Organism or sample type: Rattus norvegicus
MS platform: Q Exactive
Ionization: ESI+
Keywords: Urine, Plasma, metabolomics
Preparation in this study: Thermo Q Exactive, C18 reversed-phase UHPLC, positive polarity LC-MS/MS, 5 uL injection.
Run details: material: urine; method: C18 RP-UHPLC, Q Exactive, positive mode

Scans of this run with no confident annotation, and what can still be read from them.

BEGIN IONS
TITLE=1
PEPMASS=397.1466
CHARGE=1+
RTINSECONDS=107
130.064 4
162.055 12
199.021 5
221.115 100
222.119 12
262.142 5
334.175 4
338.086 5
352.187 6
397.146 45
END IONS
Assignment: C17H26NaO9+; most likely C17H26O9 as [M+Na]+. No structure assigned. This ion alone may not settle the call.
Peak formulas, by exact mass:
- 397.146 C17H26NaO9+ (precursor)
- 221.115 C11H18NaO3+
- 199.021 C6H8NaO6+

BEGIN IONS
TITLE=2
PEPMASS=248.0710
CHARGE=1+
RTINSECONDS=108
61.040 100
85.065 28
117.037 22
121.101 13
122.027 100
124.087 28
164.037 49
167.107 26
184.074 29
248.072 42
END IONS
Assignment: By mass alone: 124.087 C6H10N3+, 85.065 C5H9O+.

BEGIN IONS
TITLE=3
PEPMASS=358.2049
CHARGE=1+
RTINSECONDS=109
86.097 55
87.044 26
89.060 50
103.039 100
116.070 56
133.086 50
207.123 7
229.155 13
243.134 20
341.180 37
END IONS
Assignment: Tentative formulas, best first: C18H32NO4S+ 0.66. Assuming C18H32NO4S+: main product ions: 103.039 C4H7O3+, 87.044 C4H7O2+.

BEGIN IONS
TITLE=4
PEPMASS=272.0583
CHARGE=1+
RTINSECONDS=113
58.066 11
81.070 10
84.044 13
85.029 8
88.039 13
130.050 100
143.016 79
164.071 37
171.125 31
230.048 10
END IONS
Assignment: C11H14NO5S+; most likely C11H13NO5S as [M+H]+. No structure assigned. Class: Carboxylic acids and derivatives.
Peak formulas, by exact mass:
- 230.048 C9H12NO4S+ loss of C2H2O
- 164.071 C9H10NO2+
- 143.016 C6H7O2S+
- 130.050 C5H8NO3+
- 88.039 C3H6NO2+
- 85.029 C4H5O2+
- 84.044 C4H6NO+
- 81.070 C6H9+
- 58.066 C3H8N+

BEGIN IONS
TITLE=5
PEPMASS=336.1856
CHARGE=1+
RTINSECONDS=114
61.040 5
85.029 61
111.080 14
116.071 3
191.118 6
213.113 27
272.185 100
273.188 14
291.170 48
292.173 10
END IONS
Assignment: By mass alone: 111.080 C7H11O+, 85.029 C4H5O2+.

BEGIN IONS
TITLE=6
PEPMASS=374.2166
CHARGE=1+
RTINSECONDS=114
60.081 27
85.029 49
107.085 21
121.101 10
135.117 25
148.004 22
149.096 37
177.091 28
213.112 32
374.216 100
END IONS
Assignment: Tentative formulas, best first: C18H32NO7+ 0.72. Assuming C18H32NO7+: main product ions: 213.112 C11H17O4+, 177.091 C11H13O2+, 149.096 C10H13O+, 135.117 C10H15+, 121.101 C9H13+, 107.085 C8H11+, 85.029 C4H5O2+.

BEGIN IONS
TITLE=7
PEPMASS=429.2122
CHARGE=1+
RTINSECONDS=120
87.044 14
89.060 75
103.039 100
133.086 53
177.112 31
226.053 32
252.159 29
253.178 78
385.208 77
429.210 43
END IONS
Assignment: Best ion formula, uncertain: C21H33O9+.
Peak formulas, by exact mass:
- 429.210 C21H33O9+ (precursor)
- 177.112 C8H17O4+
- 133.086 C6H13O3+
- 103.039 C4H7O3+
- 89.060 C4H9O2+
- 87.044 C4H7O2+

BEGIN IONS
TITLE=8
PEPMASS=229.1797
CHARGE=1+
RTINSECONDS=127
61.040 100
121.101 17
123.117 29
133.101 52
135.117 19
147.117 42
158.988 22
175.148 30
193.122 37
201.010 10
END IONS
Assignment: Best ion formula, uncertain: C13H25O3+.
Peak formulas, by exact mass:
- 175.148 C13H19+ loss of 3 H2O
- 147.117 C11H15+ loss of C2H10O3
- 135.117 C10H15+ loss of C3H10O3
- 133.101 C10H13+ loss of C3H12O3
- 123.117 C9H15+
- 121.101 C9H13+

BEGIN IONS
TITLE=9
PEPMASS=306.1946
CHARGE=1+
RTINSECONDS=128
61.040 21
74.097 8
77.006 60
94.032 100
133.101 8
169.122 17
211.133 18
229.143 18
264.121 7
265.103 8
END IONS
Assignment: By mass alone: 169.122 C10H17O2+, 133.101 C10H13+, 74.097 C4H12N+.

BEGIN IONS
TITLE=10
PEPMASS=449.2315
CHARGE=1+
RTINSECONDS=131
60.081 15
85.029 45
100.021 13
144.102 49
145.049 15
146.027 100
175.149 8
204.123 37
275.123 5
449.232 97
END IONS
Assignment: Tentative formulas, best first: C20H37N2O7S+ 0.49. By mass alone: 144.102 C7H14NO2+, 85.029 C4H5O2+, 60.081 C3H10N+. Commonly read as 85.029 (the acylcarnitine marker), though other structures fit.

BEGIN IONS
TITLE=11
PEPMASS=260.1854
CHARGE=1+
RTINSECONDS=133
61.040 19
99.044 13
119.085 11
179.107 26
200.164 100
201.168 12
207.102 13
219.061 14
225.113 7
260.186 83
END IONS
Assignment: Best ion formula, uncertain: C13H26NO4+.
Peak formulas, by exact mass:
- 260.186 C13H26NO4+ (precursor)
- 200.164 C11H22NO2+ loss of C2H4O2
- 179.107 C11H15O2+ loss of C2H11NO2
- 119.085 C9H11+
- 99.044 C5H7O2+

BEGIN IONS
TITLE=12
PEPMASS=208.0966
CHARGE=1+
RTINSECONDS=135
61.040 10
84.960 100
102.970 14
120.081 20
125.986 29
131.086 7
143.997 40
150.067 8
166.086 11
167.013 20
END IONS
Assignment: Likely calcium adduct ion: CaC5H18N3O3+.

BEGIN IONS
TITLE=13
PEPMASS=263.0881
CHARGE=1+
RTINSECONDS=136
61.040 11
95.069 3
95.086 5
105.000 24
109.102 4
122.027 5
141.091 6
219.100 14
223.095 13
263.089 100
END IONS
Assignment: By mass alone: 141.091 C8H13O2+, 109.102 C8H13+, 95.086 C7H11+.

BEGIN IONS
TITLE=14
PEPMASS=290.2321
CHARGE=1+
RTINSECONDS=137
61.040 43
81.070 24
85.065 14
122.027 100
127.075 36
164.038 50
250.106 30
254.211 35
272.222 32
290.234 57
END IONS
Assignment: Neutral losses: H2O to 272.222, 2 H2O to 254.211. By mass alone: 85.065 C5H9O+, 81.070 C6H9+.

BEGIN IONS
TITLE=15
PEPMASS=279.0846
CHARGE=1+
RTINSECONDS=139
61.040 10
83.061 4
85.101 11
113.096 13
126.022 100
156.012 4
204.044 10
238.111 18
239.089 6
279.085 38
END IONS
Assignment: By mass alone: 113.096 C7H13O+, 85.101 C6H13+.

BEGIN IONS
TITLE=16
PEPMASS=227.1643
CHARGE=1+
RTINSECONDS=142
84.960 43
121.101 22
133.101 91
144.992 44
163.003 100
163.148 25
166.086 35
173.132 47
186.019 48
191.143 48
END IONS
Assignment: C13H23O3+; most likely C13H22O3 as [M+H]+. No structure assigned. Some main peaks are unassigned, so the spectrum may be mixed.

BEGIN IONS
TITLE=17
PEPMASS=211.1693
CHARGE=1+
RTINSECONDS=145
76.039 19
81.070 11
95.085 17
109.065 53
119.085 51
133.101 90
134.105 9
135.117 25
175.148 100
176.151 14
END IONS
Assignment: C13H23O2+; most likely C13H22O2 as [M+H]+. No structure assigned.
Peak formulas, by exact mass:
- 175.148 C13H19+ loss of 2 H2O
- 135.117 C10H15+ loss of C3H8O2
- 133.101 C10H13+ loss of C3H10O2
- 109.065 C7H9O+
- 95.085 C7H11+
- 81.070 C6H9+

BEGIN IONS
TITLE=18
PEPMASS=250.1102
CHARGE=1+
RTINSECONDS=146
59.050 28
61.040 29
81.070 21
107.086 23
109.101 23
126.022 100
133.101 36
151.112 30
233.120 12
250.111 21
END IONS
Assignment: A weak lead: FA 8:1 amide of taurine, C10H19NO4S, [M+H]+.
Peak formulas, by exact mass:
- 250.111 C10H20NO4S+ (precursor)
- 151.112 C10H15O+ loss of H5NO3S
- 133.101 C10H13+
- 126.022 C2H8NO3S+
- 109.101 C8H13+
- 107.086 C8H11+
- 81.070 C6H9+
- 59.050 C3H7O+

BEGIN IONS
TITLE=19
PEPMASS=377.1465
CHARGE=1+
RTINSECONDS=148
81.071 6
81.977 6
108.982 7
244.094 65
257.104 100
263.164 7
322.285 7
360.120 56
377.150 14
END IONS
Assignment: [M+H]+ of C17H20N4O6, probably Riboflavin, Cc1cc2nc3c(=O)[nH]c(=O)nc-3n(CC(O)C(O)C(O)CO)c2cc1C.
Peak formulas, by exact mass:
- 360.120 C17H18N3O6+ loss of NH3
- 257.104 C13H13N4O2+ from *Cn1c2nc(=O)[nH]c(=O)c-2nc2cc(C)c(C)cc21
- 244.094 C11H16O6+•
- 81.071 C6H9+
Structure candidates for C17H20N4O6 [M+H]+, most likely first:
- Riboflavin, Cc1cc2nc3c(=O)[nH]c(=O)nc-3n(CC(O)C(O)C(O)CO)c2cc1C (0.77)
- not listed (0.23)

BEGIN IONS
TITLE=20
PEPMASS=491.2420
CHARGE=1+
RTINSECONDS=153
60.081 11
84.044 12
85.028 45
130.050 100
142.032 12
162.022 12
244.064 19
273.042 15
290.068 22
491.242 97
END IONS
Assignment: By mass alone: 130.050 C5H8NO3+, 85.028 C4H5O2+, 84.044 C4H6NO+, 60.081 C3H10N+. Commonly read as 85.028 (the acylcarnitine marker), though other structures fit.

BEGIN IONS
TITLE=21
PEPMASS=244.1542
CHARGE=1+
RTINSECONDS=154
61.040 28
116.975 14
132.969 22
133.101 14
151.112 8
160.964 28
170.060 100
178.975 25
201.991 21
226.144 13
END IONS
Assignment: Best ion formula, uncertain: C12H22NO4+. Some main peaks are unassigned, so the spectrum may be mixed.

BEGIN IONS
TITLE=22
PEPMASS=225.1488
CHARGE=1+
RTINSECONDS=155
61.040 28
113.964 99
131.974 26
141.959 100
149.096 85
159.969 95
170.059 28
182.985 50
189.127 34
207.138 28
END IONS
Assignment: C13H21O3+; most likely C13H20O3 as [M+H]+. No structure assigned. Some main peaks are unassigned, so the spectrum may be mixed.

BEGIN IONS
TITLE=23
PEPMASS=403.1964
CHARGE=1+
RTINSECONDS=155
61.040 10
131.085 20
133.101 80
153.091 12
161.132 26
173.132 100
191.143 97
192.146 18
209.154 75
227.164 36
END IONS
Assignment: C19H31O9+; most likely C19H30O9 as [M+H]+. No structure assigned.
Peak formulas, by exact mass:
- 227.164 C13H23O3+
- 209.154 C13H21O2+
- 191.143 C13H19O+
- 173.132 C13H17+
- 161.132 C12H17+
- 153.091 C9H13O2+
- 133.101 C10H13+
- 131.085 C10H11+

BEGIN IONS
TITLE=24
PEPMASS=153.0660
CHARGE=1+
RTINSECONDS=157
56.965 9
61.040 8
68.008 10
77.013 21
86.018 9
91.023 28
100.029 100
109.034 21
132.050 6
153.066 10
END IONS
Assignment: C7H9N2O2+; most likely C7H8N2O2 as [M+H]+. No structure assigned. Some main peaks are unassigned, so the spectrum may be mixed.

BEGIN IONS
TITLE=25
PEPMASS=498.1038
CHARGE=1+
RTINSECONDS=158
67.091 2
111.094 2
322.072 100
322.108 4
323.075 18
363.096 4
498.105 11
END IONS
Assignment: Tentative formulas, best first: C24H20NO11+ 0.32. Neutral losses: C6H8O6 to 322.072.

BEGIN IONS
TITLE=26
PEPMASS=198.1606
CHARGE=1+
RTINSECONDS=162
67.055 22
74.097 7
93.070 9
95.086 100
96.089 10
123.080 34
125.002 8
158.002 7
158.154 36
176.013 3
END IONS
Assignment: Tentative formulas, best first: C10H20N3O+ 0.23. By mass alone: 123.080 C8H11O+, 95.086 C7H11+, 93.070 C7H9+, 74.097 C4H12N+, 67.055 C5H7+.

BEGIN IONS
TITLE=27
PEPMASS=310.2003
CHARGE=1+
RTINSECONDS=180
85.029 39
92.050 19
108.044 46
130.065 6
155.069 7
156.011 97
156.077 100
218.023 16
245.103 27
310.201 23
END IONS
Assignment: By mass alone: 108.044 C6H6NO+, 92.050 C6H6N+, 85.029 C4H5O2+.

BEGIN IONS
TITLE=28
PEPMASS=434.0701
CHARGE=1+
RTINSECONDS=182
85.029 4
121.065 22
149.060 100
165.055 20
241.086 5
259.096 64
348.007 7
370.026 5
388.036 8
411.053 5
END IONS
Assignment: By mass alone: 121.065 C8H9O+.

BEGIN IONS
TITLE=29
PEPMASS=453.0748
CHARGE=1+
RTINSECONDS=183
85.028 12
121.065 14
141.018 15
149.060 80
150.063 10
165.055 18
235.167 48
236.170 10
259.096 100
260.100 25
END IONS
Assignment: By mass alone: 141.018 C6H5O4+, 121.065 C8H9O+, 85.028 C4H5O2+.

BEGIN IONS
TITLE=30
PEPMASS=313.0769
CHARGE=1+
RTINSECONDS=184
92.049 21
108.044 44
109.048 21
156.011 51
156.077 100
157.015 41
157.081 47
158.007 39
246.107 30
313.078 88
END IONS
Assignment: By mass alone: 156.077 C6H10N3O2+, 108.044 C6H6NO+, 92.049 C6H6N+.

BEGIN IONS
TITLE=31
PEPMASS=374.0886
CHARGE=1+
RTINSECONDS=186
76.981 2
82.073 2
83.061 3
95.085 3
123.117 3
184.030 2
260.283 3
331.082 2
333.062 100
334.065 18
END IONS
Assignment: Tentative formulas, best first: C16H16ClF3N3O2+ 0.11.

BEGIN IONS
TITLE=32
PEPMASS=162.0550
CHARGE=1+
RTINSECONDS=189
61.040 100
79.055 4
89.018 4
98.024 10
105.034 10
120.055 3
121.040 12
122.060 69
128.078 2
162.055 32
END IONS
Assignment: Composition C9H8NO2+; not identified further. This ion alone may not settle the call. Some main peaks are unassigned, so the spectrum may be mixed.

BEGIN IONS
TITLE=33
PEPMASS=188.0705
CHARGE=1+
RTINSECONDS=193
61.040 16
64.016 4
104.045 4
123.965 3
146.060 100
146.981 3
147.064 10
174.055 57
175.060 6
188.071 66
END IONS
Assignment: Best ion formula, uncertain: C11H10NO2+. This spectrum alone may not be enough to confirm it.
Peak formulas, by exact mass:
- 188.071 C11H10NO2+ (precursor)
- 174.055 C10H8NO2+ loss of CH2
- 146.060 C9H8NO+ loss of C2H2O

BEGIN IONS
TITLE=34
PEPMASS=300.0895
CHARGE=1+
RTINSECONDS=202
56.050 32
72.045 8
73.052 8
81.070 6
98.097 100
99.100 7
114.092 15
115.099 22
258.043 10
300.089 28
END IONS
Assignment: Best ion formula, uncertain: C13H18NO5S+. This ion alone may not settle the call.
Peak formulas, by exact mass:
- 300.089 C13H18NO5S+ (precursor)
- 258.043 C10H12NO5S+ loss of C3H6
- 114.092 C6H12NO+
- 98.097 C6H12N+
- 81.070 C6H9+
- 72.045 C3H6NO+
- 56.050 C3H6N+
